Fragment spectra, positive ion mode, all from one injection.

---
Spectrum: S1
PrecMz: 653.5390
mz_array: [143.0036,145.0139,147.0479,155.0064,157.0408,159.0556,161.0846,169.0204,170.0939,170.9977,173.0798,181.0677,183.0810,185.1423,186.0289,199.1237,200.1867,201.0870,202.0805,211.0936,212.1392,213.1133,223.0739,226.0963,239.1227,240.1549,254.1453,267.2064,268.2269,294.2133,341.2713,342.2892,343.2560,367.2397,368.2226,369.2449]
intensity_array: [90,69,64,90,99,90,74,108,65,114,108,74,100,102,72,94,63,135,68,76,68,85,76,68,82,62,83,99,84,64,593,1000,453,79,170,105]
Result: Tentative composition C43H71O4+. What was isolated is the M+2 isotope of that ion. Observed at 48.9 min.

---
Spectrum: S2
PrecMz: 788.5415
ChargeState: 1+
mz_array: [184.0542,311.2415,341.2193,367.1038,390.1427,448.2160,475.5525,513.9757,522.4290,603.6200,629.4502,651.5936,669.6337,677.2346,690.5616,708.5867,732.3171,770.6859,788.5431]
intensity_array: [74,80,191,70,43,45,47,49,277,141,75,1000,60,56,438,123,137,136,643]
label: [null,null,"C18H31NO5+•",null,null,null,null,null,"C28H61NO5P+",null,null,"C41H79O5+ loss of CNO5P",null,null,null,null,null,null,"precursor"]
Result: Tentative composition C42H79NO10P+. Observed at 49.0 min.

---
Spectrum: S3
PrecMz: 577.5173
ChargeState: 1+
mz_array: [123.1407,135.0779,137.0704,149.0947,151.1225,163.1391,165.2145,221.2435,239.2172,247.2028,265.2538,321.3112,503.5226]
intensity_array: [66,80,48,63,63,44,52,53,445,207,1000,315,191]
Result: Tentative composition C37H69O4+. Observed at 49.1 min.

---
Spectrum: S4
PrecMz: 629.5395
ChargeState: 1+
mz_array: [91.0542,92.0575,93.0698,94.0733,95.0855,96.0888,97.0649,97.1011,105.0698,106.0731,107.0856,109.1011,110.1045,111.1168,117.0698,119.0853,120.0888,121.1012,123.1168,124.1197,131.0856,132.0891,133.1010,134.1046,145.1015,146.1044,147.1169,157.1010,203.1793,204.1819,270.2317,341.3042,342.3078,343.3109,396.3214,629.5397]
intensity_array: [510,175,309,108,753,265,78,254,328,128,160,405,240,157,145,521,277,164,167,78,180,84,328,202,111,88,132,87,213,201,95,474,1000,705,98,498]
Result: The ion is C41H71O4+. Class: Glycerolipids. What was isolated is the M+2 isotope of that ion. Observed at 49.1 min.

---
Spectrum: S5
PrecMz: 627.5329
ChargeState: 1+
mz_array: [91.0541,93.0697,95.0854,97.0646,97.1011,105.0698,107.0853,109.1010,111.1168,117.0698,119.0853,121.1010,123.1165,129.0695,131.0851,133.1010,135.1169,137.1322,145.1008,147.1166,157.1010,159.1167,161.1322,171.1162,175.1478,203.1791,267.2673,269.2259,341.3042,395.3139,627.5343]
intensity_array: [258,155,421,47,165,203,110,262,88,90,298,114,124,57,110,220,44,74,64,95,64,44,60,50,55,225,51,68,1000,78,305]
label: ["C7H7+","C7H9+","C7H11+","C6H9O+","C7H13+","C8H9+","C8H11+","C8H13+","C8H15+","C9H9+","C9H11+","C9H13+","C9H15+","C10H9+","C10H11+","C10H13+","C10H15+","C10H17+","C11H13+","C11H15+","C12H13+","C12H15+","C12H17+","C13H15+","C13H19+","C15H23+","C18H35O+","C20H29+","C21H41O3+","C24H43O4+","precursor"]
Result: Tentative composition C41H71O4+. Observed at 49.1 min.

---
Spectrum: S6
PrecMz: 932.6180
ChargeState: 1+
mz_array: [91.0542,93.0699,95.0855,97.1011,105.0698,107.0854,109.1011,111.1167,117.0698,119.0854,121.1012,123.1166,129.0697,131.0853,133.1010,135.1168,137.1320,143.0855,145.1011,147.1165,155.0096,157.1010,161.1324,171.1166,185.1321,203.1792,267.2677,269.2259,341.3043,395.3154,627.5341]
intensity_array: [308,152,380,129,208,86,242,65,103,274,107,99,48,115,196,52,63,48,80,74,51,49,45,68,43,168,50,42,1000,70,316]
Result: By mass alone: 171.1166 C13H15+, 147.1165 C11H15+, 145.1011 C11H13+, 137.1320 C10H17+, 135.1168 C10H15+, 133.1010 C10H13+, 131.0853 C10H11+, 123.1166 C9H15+, 121.1012 C9H13+, 119.0854 C9H11+, 117.0698 C9H9+, 111.1167 C8H15+, 109.1011 C8H13+, 107.0854 C8H11+, 105.0698 C8H9+, 97.1011 C7H13+, 95.0855 C7H11+, 93.0699 C7H9+, 91.0542 C7H7+. Often a marker: 91.0542 (benzyl or tropylium); isomers are possible. Observed at 49.1 min.

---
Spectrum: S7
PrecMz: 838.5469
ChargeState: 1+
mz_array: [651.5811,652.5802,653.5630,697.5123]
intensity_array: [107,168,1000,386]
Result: Tentative composition C46H79NO10P+. What was isolated is the M+2 isotope of that ion. Observed at 49.3 min.

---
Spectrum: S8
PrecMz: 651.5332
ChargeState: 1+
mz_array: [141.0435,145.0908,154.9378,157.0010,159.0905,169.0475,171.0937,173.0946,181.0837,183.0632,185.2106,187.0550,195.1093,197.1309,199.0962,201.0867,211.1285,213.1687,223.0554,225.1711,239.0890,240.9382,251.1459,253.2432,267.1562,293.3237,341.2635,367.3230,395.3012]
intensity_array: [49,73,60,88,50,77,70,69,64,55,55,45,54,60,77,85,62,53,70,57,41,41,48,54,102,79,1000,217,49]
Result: The ion is C43H71O4+. This scan alone may not settle the call. Much of the strong signal is not assigned to this ion. Observed at 49.3 min.

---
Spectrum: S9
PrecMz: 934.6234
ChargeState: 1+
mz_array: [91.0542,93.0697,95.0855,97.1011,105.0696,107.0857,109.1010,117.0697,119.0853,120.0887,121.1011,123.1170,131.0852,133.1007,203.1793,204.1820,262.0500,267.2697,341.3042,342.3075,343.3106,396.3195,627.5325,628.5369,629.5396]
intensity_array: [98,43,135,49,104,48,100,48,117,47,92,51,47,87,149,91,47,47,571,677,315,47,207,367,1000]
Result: By mass alone: 133.1007 C10H13+, 123.1170 C9H15+, 121.1011 C9H13+, 119.0853 C9H11+, 109.1010 C8H13+, 105.0696 C8H9+, 95.0855 C7H11+, 91.0542 C7H7+. Observed at 49.4 min.

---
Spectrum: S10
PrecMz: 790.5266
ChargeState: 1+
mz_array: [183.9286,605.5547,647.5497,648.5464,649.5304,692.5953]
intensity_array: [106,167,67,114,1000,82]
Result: Tentative composition C45H75NO8P+. What was isolated is the M+2 isotope of that ion. Observed at 49.4 min.

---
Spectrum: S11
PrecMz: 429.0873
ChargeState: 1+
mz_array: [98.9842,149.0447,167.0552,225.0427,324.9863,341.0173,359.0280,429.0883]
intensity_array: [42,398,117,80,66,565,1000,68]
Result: Reads as siloxane background ion. Observed at 49.6 min.

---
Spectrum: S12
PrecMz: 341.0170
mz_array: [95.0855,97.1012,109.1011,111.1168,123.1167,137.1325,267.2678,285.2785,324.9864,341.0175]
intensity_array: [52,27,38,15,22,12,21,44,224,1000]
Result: By mass alone: 137.1325 C10H17+, 123.1167 C9H15+, 111.1168 C8H15+, 109.1011 C8H13+, 97.1012 C7H13+, 95.0855 C7H11+. Tentative formulas, best first: C10H15O9P2+ (score 0.24, explains 74%). Observed at 49.6 min.

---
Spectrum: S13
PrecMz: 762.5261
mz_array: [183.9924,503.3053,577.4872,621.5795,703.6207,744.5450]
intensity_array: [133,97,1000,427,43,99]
label: ["C7H5O4P+•",null,"C39H63NO2+•",null,null,null]
Result: A weak lead: PS 34:1, C40H76NO10P, [M+H]+. This scan alone may not settle the call. Observed at 49.9 min.

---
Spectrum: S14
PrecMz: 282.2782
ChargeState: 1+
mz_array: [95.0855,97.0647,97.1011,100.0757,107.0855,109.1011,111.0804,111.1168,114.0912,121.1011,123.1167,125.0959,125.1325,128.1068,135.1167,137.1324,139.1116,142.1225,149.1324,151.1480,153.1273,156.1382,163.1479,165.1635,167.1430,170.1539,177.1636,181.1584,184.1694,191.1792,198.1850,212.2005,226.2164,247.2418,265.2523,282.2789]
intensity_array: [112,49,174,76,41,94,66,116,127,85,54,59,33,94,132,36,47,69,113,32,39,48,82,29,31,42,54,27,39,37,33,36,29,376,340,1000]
label: ["C7H11+ loss of C11H25NO","C6H9O+ loss of C12H27N","C7H13+ loss of C11H23NO","C5H10NO+ loss of C13H26","C8H11+ loss of C10H25NO","C8H13+ loss of C10H23NO","C7H11O+ loss of C11H25N","C8H15+ loss of C10H21NO","C6H12NO+ loss of C12H24","C9H13+ loss of C9H23NO","C9H15+ loss of C9H21NO","C8H13O+ loss of C10H23N","C9H17+ loss of C9H19NO","C7H14NO+ loss of C11H22","C10H15+ loss of C8H21NO","C10H17+ loss of C8H19NO","C9H15O+ loss of C9H21N","C8H16NO+ loss of C10H20","C11H17+ loss of C7H19NO","C11H19+ loss of C7H17NO","C10H17O+ loss of C8H19N","C9H18NO+ loss of C9H18",null,"C12H21+ loss of C6H15NO","C11H19O+ loss of C7H17N","C10H20NO+ loss of C8H16",null,"C12H21O+ loss of C6H15N","C11H22NO+ loss of C7H14",null,"C12H24NO+ loss of C6H12","C13H26NO+ loss of C5H10","C14H28NO+ loss of C4H8","C18H31+ loss of H2O + NH3","C18H33O+ loss of NH3","precursor"]
Result: A weak lead: FA 18:1 amide, C18H35NO, [M+H]+. Observed at 50.0 min.

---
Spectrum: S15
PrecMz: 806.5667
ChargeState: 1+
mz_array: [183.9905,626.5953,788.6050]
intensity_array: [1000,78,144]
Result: Tentative composition C46H81NO8P+. Observed at 50.0 min.

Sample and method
Sample origin: Mus musculus
MS platform: LTQ Orbitrap Velos
Sample: time: 2 days; strain: C57BL/6J; treatment: wild-type West Nile virus; extract: MPLEx chloroform/methanol, lipid phase; method: LC-MS/MS lipidomics, positive mode, C18 150 mm; material: brain cortex
Data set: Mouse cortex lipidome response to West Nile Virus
Tags: omics, lipidomics, WNV
